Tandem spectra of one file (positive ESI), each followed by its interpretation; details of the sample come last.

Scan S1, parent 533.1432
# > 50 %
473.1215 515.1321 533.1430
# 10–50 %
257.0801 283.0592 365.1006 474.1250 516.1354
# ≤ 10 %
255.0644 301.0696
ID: Likely formula C29H24O10 ([M+H]+, ion C29H25O10+). Observed at 5.1 min.
Assigned peaks: m/z 533.1430 C29H25O10+ (precursor) | m/z 515.1321 C29H23O9+ | m/z 473.1215 C27H21O8+ | m/z 365.1006 C21H17O6+ | m/z 301.0696 C16H13O6+ | m/z 283.0592 C16H11O5+ | m/z 257.0801 C15H13O4+ | m/z 255.0644 C15H11O4+

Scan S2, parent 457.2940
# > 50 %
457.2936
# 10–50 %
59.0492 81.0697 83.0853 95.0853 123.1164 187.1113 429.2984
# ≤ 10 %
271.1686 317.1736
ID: Composition C28H41O5+; not identified further. A better scan would help confirm this. Observed at 5.1 min.
Assigned peaks: m/z 457.2936 C28H41O5+ (precursor) | m/z 429.2984 C27H41O4+ | m/z 317.1736 C19H25O4+ | m/z 271.1686 C18H23O2+ | m/z 187.1113 C13H15O+ | m/z 123.1164 C9H15+ | m/z 95.0853 C7H11+ | m/z 83.0853 C6H11+ | m/z 81.0697 C6H9+ | m/z 59.0492 C3H7O+

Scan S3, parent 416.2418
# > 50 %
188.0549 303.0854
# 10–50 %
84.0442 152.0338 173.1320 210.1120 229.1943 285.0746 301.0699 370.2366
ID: Likely formula C24H33NO5 ([M+H]+, ion C24H34NO5+). Observed at 5.1 min.
Assigned peaks: m/z 370.2366 C23H32NO3+ | m/z 229.1943 C17H25+ | m/z 210.1120 C11H16NO3+ | m/z 188.0549 C7H10NO5+ | m/z 173.1320 C13H17+ | m/z 152.0338 C7H6NO3+ | m/z 84.0442 C4H6NO+

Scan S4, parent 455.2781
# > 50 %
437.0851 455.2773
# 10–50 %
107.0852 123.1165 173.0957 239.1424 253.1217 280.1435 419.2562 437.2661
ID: Composition C28H39O5+; not identified further. Observed at 5.2 min.
Assigned peaks: m/z 455.2773 C28H39O5+ (precursor) | m/z 437.2661 C28H37O4+ | m/z 419.2562 C28H35O3+ | m/z 253.1217 C17H17O2+ | m/z 239.1424 C17H19O+ | m/z 173.0957 C12H13O+ | m/z 123.1165 C9H15+ | m/z 107.0852 C8H11+

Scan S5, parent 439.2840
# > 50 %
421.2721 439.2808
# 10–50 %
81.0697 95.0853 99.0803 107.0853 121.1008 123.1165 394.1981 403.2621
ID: Composition C28H39O4+; not identified further. A better scan would help confirm this. Observed at 5.3 min.
Assigned peaks: m/z 439.2808 C28H39O4+ (precursor) | m/z 421.2721 C28H37O3+ | m/z 403.2621 C28H35O2+ | m/z 123.1165 C9H15+ | m/z 121.1008 C9H13+ | m/z 107.0853 C8H11+ | m/z 99.0803 C6H11O+ | m/z 95.0853 C7H11+ | m/z 81.0697 C6H9+

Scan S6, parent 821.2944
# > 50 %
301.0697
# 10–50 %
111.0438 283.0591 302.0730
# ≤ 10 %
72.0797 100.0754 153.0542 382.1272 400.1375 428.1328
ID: Small ions: 111.0438 C6H7O2+, 100.0754 C5H10NO+. No confident formula. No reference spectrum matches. Observed at 5.4 min.

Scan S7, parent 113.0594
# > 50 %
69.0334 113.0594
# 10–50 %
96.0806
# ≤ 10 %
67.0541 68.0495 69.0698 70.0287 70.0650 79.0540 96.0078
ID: Small ions: 79.0540 C6H7+, 70.0287 C3H4NO+, 69.0698 C5H9+, 69.0334 C4H5O+. No confident formula. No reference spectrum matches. Observed at 5.4 min.

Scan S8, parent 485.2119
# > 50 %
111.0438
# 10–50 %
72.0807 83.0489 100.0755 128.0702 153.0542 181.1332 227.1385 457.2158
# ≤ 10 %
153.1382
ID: Formula candidates: C22H33N2O10+ (97% of fragment height). If C22H33N2O10+: main product ions: 457.2158 C21H33N2O9+, 227.1385 C11H19N2O3+, 181.1332 C10H17N2O+, 153.1382 C9H17N2+, 153.0542 C8H9O3+, 128.0702 C6H10NO2+, 111.0438 C6H7O2+, 100.0755 C5H10NO+, 83.0489 C5H7O+, 72.0807 C4H10N+. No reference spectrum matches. Observed at 5.4 min.

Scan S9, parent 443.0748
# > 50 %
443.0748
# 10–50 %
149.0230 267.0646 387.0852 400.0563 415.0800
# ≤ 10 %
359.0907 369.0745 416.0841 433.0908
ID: Ion formula probably C25H15O8+. Observed at 5.5 min.
Assigned peaks: m/z 443.0748 C25H15O8+ (precursor) | m/z 415.0800 C24H15O7+ | m/z 400.0563 C23H12O7+• | m/z 387.0852 C23H15O6+ | m/z 369.0745 C23H13O5+ | m/z 359.0907 C22H15O5+ | m/z 149.0230 C8H5O3+

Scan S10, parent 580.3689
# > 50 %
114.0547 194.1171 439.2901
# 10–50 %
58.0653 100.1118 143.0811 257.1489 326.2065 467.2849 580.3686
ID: [M+H]+ of C29H49N5O7; a weak lead is CCC(C)C1NC(=O)C2CCCN2C(=O)C(C(C)C)OC(=O)CCNC(=O)C(C)N(C)C(=O)C(C(C)C)N(C)C1=O or something close to it. Likely class: Peptidomimetics. Observed at 5.5 min.
Assigned peaks: m/z 580.3686 C29H50N5O7+ (precursor) | m/z 467.2849 C23H39N4O6+ | m/z 439.2901 C22H39N4O5+ | m/z 326.2065 C16H28N3O4+ | m/z 257.1489 C12H21N2O4+ | m/z 194.1171 C11H16NO2+ | m/z 143.0811 C6H11N2O2+ | m/z 114.0547 C5H8NO2+ | m/z 100.1118 C6H14N+ | m/z 58.0653 C3H8N+

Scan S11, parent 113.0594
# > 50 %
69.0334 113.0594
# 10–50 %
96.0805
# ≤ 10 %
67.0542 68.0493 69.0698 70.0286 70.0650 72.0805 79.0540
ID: Small ions: 79.0540 C6H7+, 70.0286 C3H4NO+, 69.0334 C4H5O+. No confident formula. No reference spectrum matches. Observed at 5.5 min.

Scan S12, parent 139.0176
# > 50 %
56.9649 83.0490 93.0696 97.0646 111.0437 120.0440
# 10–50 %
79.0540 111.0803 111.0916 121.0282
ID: Reads as calcium adduct ion (CaC4H7N2O+). A better scan would help confirm this. Observed at 5.6 min.

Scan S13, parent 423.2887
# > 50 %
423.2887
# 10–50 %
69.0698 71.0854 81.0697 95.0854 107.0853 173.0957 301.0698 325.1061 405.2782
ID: Composition C28H39O3+; not identified further. Observed at 5.7 min.
Assigned peaks: m/z 423.2887 C28H39O3+ (precursor) | m/z 405.2782 C28H37O2+ | m/z 173.0957 C12H13O+ | m/z 107.0853 C8H11+ | m/z 95.0854 C7H11+ | m/z 81.0697 C6H9+ | m/z 71.0854 C5H11+ | m/z 69.0698 C5H9+

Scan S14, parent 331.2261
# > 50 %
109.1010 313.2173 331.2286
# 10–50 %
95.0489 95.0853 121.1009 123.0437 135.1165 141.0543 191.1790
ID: Small ions: 141.0543 C7H9O3+, 135.1165 C10H15+, 123.0437 C7H7O2+, 121.1009 C9H13+, 109.1010 C8H13+, 95.0853 C7H11+, 95.0489 C6H7O+. No confident formula. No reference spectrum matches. Observed at 6.0 min.

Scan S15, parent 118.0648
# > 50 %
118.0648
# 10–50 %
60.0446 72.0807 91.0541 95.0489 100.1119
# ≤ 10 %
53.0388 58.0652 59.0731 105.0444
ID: Ion formula probably C8H8N+. Observed at 6.0 min.

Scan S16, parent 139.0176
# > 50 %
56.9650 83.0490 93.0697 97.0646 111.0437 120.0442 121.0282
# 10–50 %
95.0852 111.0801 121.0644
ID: No confident formula. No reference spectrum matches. Observed at 6.0 min.

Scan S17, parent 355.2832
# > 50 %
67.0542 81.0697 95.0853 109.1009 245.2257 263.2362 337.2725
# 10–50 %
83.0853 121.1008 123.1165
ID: Likely formula C21H38O4 ([M+H]+, ion C21H39O4+). Observed at 6.1 min.
Assigned peaks: m/z 337.2725 C21H37O3+ | m/z 263.2362 C18H31O+ | m/z 245.2257 C18H29+ | m/z 123.1165 C9H15+ | m/z 121.1008 C9H13+ | m/z 109.1009 C8H13+ | m/z 95.0853 C7H11+ | m/z 83.0853 C6H11+ | m/z 81.0697 C6H9+ | m/z 67.0542 C5H7+

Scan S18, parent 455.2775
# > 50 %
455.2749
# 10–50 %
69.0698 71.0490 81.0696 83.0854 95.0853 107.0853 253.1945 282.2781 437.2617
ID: Small ions: 107.0853 C8H11+, 95.0853 C7H11+, 83.0854 C6H11+, 81.0696 C6H9+, 71.0490 C4H7O+, 69.0698 C5H9+. No confident formula. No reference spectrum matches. Observed at 6.2 min.

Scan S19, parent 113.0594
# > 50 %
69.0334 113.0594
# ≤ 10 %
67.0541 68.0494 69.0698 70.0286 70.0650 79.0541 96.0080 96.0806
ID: [M+H-H2O]+ of C6H10O3; best candidate, uncertain: (Hydroxyethyl)methacrylate, C=C(C)C(=O)OCCO. Observed at 6.2 min.
Possible structures for C6H10O3 [M+H-H2O]+ (probability): (Hydroxyethyl)methacrylate, C=C(C)C(=O)OCCO 0.67 | none of these 0.33
Assigned peaks: m/z 113.0594 C6H9O2+ (precursor) | m/z 69.0698 C5H9+ | m/z 69.0334 C4H5O+

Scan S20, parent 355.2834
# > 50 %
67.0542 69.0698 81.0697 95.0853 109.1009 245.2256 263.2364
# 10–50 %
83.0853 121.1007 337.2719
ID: Likely formula C21H38O4 ([M+H]+, ion C21H39O4+). Observed at 6.2 min.
Assigned peaks: m/z 337.2719 C21H37O3+ | m/z 263.2364 C18H31O+ | m/z 245.2256 C18H29+ | m/z 121.1007 C9H13+ | m/z 109.1009 C8H13+ | m/z 95.0853 C7H11+ | m/z 83.0853 C6H11+ | m/z 81.0697 C6H9+ | m/z 69.0698 C5H9+ | m/z 67.0542 C5H7+

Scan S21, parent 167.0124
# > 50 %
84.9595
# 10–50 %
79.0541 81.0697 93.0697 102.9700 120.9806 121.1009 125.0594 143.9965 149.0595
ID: Reads as calcium adduct ion (CaC5H7N2O2+). A better scan would help confirm this. Observed at 6.3 min.

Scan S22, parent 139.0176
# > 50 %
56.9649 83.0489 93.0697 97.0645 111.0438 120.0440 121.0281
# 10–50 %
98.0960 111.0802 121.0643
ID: Reads as calcium adduct ion (CaC4H7N2O+). A better scan would help confirm this. Observed at 6.3 min.

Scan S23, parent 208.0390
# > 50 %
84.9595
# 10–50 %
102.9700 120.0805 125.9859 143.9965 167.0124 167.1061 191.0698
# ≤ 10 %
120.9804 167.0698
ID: Reads as calcium adduct ion (CaC7H10N3O2+). A better scan would help confirm this. Observed at 6.3 min.

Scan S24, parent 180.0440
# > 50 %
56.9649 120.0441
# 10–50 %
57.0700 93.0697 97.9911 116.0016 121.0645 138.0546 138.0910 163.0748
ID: Small ions: 57.0700 C4H9+. No confident formula. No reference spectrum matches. Observed at 6.3 min.

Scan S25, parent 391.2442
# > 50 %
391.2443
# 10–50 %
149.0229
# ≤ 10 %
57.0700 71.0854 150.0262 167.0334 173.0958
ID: Likely formula C21H36O5 ([M+Na]+, ion C21H36NaO5+). A better scan would help confirm this. Observed at 6.4 min.
Assigned peaks: m/z 391.2443 C21H36NaO5+ (precursor) | m/z 167.0334 C8H7O4+ | m/z 149.0229 C8H5O3+ | m/z 71.0854 C5H11+ | m/z 57.0700 C4H9+

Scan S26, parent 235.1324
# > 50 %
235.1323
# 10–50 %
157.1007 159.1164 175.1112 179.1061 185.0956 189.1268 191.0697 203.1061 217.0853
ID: Likely formula C14H18O3 ([M+H]+, ion C14H19O3+). Likely class: Pyrans. Observed at 6.5 min.
Possible structures for C14H18O3 [M+H]+ (probability): Phomenin B, CC=C(C)C=C(C)c1cc(OC)c(C)c(=O)o1 0.28 | CC=C(C)C=C(C)c1oc(=O)cc(OC)c1C 0.14 | CCC=C(C)C=Cc1cc(OC)c(C)c(=O)o1 0.04 | none of these 0.54
Assigned peaks: m/z 235.1323 C14H19O3+ (precursor) | m/z 203.1061 C13H15O2+ | m/z 191.0697 C11H11O3+ | m/z 189.1268 C13H17O+ | m/z 185.0956 C13H13O+ | m/z 179.1061 C11H15O2+ | m/z 175.1112 C12H15O+ | m/z 159.1164 C12H15+ | m/z 157.1007 C12H13+

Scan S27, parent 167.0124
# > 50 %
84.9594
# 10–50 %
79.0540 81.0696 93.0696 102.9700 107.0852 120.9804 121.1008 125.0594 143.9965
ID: Likely inorganic or metal-containing ion. A better scan would help confirm this. Observed at 6.5 min.

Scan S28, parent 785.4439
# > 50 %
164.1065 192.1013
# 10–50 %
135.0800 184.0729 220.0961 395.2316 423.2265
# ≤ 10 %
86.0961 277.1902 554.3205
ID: Small ions: 164.1065 C10H14NO+, 135.0800 C9H11O+, 86.0961 C5H12N+. No confident formula. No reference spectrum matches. Observed at 6.5 min.

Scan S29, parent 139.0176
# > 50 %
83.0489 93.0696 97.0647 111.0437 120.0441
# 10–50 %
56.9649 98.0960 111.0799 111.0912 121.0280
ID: Reads as calcium adduct ion (CaC4H7N2O+). A better scan would help confirm this. Observed at 6.6 min.

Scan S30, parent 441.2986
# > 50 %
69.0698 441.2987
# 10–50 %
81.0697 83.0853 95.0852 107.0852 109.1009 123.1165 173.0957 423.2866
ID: Composition C28H41O4+; not identified further. A better scan would help confirm this. Observed at 6.6 min.
Assigned peaks: m/z 441.2987 C28H41O4+ (precursor) | m/z 173.0957 C12H13O+ | m/z 123.1165 C9H15+ | m/z 109.1009 C8H13+ | m/z 107.0852 C8H11+ | m/z 95.0852 C7H11+ | m/z 83.0853 C6H11+ | m/z 81.0697 C6H9+ | m/z 69.0698 C5H9+

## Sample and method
Sample origin: Alternaria
MS platform: Q Exactive
Study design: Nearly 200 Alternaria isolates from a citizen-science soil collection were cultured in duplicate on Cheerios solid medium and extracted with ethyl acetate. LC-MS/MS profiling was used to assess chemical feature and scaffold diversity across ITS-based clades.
Material: fungal culture extract
Extract: ethyl acetate
Time: 3 weeks
Method: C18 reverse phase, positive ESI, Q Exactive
Title: Chemical and Genetic Fungal Diversity
Accession: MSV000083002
